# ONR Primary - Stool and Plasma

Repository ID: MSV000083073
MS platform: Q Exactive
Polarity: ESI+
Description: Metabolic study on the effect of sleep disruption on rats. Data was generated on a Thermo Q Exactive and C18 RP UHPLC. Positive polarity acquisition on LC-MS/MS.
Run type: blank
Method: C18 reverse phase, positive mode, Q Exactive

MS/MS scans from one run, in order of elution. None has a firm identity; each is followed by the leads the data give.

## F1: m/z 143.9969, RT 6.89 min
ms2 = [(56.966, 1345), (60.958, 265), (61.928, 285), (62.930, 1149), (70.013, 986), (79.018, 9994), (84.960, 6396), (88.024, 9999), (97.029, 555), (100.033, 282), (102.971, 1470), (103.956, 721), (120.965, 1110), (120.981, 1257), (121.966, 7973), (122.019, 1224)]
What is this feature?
No formula scored well. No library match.

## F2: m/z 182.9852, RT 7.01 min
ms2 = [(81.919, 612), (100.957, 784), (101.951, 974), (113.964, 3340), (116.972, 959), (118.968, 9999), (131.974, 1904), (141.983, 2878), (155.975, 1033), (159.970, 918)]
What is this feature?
Reads as inorganic or metal-containing ion.

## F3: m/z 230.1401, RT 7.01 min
ms2 = [(71.893, 480), (124.087, 964, "C6H10N3+ (C6H6N2 lost)"), (148.087, 2005, "C8H10N3+ (C4H6N2 lost)"), (170.047, 542), (230.140, 9999, "C12H16N5+ (precursor)")]
Identity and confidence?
Likely formula C12H15N5 ([M+H]+, ion C12H16N5+). This scan alone may not settle the call.
Structure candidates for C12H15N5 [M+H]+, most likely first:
- Cc1cc(N(C)Cc2ccc(N)nc2)ncn1 0.34
- other 0.66
